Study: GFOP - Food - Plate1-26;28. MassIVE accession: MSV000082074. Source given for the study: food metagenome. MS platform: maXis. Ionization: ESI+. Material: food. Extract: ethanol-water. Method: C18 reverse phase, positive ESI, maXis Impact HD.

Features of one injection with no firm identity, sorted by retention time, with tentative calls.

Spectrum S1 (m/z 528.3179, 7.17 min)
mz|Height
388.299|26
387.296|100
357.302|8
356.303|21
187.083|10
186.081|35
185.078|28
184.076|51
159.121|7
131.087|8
Neutral losses: C2H8NO4P to 387.296. Small ions: 131.087 C10H11+. Formula: undetermined. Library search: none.

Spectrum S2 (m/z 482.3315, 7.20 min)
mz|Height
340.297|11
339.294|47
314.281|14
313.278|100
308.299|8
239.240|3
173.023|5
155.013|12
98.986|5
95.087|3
Ranked ion formulas (unconfirmed): C27H48NO4S+ (68% of fragment height). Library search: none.

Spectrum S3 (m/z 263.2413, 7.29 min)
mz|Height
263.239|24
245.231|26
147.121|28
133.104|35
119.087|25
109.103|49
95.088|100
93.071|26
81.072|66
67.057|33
Neutral losses: H2O to 245.231. Formula: undetermined. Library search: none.

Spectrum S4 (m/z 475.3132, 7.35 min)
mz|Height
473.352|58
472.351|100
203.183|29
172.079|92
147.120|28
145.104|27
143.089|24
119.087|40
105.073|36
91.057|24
Small ions: 119.087 C9H11+. Formula: undetermined. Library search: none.

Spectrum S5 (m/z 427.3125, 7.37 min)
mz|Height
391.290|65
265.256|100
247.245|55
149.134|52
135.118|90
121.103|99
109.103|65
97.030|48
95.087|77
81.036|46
Neutral losses: 2 H2O to 391.290. Formula: undetermined. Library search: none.

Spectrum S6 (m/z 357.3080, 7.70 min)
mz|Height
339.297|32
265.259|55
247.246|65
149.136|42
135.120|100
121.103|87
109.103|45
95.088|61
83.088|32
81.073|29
Neutral losses: H2O to 339.297. Formula: undetermined. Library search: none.

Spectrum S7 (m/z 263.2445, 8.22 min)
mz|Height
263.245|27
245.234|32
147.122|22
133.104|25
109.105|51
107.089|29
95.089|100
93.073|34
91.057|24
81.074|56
Neutral losses: H2O to 245.234. Formula: undetermined. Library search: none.

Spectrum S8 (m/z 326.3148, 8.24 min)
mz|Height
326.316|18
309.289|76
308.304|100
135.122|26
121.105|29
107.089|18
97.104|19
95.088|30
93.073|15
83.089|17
Neutral losses: NH3 to 309.289, H2O to 308.304. Formula: undetermined. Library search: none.
